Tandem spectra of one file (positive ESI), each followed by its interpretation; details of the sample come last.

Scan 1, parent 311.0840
67.055 26 C5H7+
69.034 35 C4H5O+
71.050 28 C4H7O+
79.055 22 C6H7+
81.070 27 C6H9+
93.070 28 C7H9+
95.086 31 C7H11+
105.070 23 C8H9+
107.086 46 C8H11+
108.045 55 C6H6NO+
109.065 20 C7H9O+
109.102 21 C8H13+
119.086 25 C9H11+
123.080 30 C8H11O+
125.096 39 C8H13O+
156.011 43 C6H6NO2S+
156.077 58 C6H10N3O2+
225.112 22 C10H15N3O3+•
247.072 26 C12H11N2O4+
275.200 41
293.211 32
311.082 100 C12H15N4O4S+ (precursor)
Result: Likely Sulfadimethoxine, COc1cc(NS(=O)(=O)c2ccc(N)cc2)nc(OC)n1 or a close isomer (C12H14N4O4S, [M+H]+). This scan alone may not settle the call. Eluted at 242 s.
Chance of each structure for C12H14N4O4S [M+H]+: Sulfadimethoxine, COc1cc(NS(=O)(=O)c2ccc(N)cc2)nc(OC)n1 (35%) | Sulfadoxine, COc1ncnc(NS(=O)(=O)c2ccc(N)cc2)c1OC (7%) | sulphamoprine, COc1cc(OC)nc(NS(=O)(=O)c2ccc(N)cc2)n1 (5%) | not listed (53%)

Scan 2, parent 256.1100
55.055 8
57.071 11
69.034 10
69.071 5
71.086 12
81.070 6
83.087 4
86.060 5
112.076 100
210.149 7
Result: By mass alone: 81.070 C6H9+, 71.086 C5H11+, 69.034 C4H5O+, 57.071 C4H9+, 55.055 C4H7+. Candidate ion formulas, none certain: C14H14N3O2+ (score 0.32, explains 87%); C13H19ClNO2+ (score 0.24, explains 87%). Eluted at 243 s.

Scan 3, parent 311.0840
67.055 21 C5H7+
69.034 30 C4H5O+
71.050 22 C4H7O+
81.070 34 C6H9+
93.070 29 C7H9+
95.086 39 C7H11+
99.045 25 C5H7O2+
105.070 29 C8H9+
107.086 31 C8H11+
108.045 48 C6H6NO+
109.101 22 C8H13+
119.085 22 C9H11+
123.081 26 C8H11O+
125.096 31 C8H13O+
127.112 20
149.096 21 C10H13O+
156.011 26 C6H6NO2S+
156.077 45 C6H10N3O2+
247.073 22 C12H11N2O4+
275.200 34
293.210 31
311.081 100 C12H15N4O4S+ (precursor)
Result: Likely Sulfadimethoxine, COc1cc(NS(=O)(=O)c2ccc(N)cc2)nc(OC)n1 or a close isomer (C12H14N4O4S, [M+H]+). This scan alone may not settle the call. Eluted at 241 s.
Chance of each structure for C12H14N4O4S [M+H]+: Sulfadimethoxine, COc1cc(NS(=O)(=O)c2ccc(N)cc2)nc(OC)n1 (31%) | Sulfadoxine, COc1ncnc(NS(=O)(=O)c2ccc(N)cc2)c1OC (6%) | sulphamoprine, COc1cc(OC)nc(NS(=O)(=O)c2ccc(N)cc2)n1 (5%) | not listed (58%)

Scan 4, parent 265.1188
81.070 37 C6H9+
85.065 25 C5H9O+
91.055 26 C7H7+
93.070 34 C7H9+
95.086 31 C7H11+
99.045 37 C5H7O2+
105.070 26 C8H9+
107.086 26 C8H11+
109.065 28 C7H9O+
117.070 55 C9H9+
119.086 28 C9H11+
121.102 22 C9H13+
123.081 24 C8H11O+
145.065 85 C10H9O+
147.081 25 C10H11O+
161.096 23 C11H13O+
173.060 100 C11H9O2+
190.063 35 C11H10O3+•
205.086 93 C12H13O3+
205.121 31
217.086 58
247.132 45
Result: Tentative composition C13H17N2O4+. Eluted at 242 s.

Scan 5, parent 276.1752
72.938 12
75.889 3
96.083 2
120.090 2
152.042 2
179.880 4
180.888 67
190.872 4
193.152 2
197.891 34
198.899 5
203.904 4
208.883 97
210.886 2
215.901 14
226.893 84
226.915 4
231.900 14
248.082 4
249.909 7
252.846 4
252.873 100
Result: Tentative composition C20H22N+. Much of the strong signal is not assigned to this ion. Eluted at 241 s.

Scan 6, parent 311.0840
69.034 23 C4H5O+
71.050 19 C4H7O+
81.070 33 C6H9+
93.070 25 C7H9+
95.086 26 C7H11+
99.044 24 C5H7O2+
99.081 19 C6H11O+
105.070 19 C8H9+
107.086 30 C8H11+
108.045 37 C6H6NO+
109.065 19 C7H9O+
119.086 18 C9H11+
123.081 28 C8H11O+
125.096 36 C8H13O+
127.112 23
156.011 22 C6H6NO2S+
156.077 54 C6H10N3O2+
225.111 26 C10H15N3O3+•
275.200 20
293.175 21
293.211 30
311.081 100 C12H15N4O4S+ (precursor)
Result: Likely Sulfadimethoxine, COc1cc(NS(=O)(=O)c2ccc(N)cc2)nc(OC)n1 or a close isomer (C12H14N4O4S, [M+H]+). This scan alone may not settle the call. Eluted at 243 s.
Chance of each structure for C12H14N4O4S [M+H]+: Sulfadimethoxine, COc1cc(NS(=O)(=O)c2ccc(N)cc2)nc(OC)n1 (31%) | Sulfadoxine, COc1ncnc(NS(=O)(=O)c2ccc(N)cc2)c1OC (6%) | sulphamoprine, COc1cc(OC)nc(NS(=O)(=O)c2ccc(N)cc2)n1 (5%) | not listed (58%)

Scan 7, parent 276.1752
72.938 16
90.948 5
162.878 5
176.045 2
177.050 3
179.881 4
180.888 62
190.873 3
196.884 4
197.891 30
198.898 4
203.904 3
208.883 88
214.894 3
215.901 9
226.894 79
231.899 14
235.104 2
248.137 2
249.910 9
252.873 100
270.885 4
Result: Tentative composition C20H22N+. Much of the strong signal is not assigned to this ion. Eluted at 242 s.

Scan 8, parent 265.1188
55.055 36 C4H7+
81.070 58 C6H9+
85.065 52 C5H9O+
93.070 74 C7H9+
95.050 37 C6H7O+
95.086 41 C7H11+
99.045 76 C5H7O2+
105.070 40 C8H9+
109.065 45 C7H9O+
119.086 44 C9H11+
121.102 51 C9H13+
135.081 38 C9H11O+
145.065 91 C10H9O+
145.101 37 C11H13+
161.096 40 C11H13O+
173.060 100 C11H9O2+
190.063 38 C11H10O3+•
205.086 100 C12H13O3+
205.122 45
207.102 37 C12H15O3+
217.087 58
247.132 71
Result: Tentative composition C13H17N2O4+. Eluted at 243 s.

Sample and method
MS platform: Q Exactive Plus
This injection: run type: blank
Project: Swabbing Project Massive Documents data
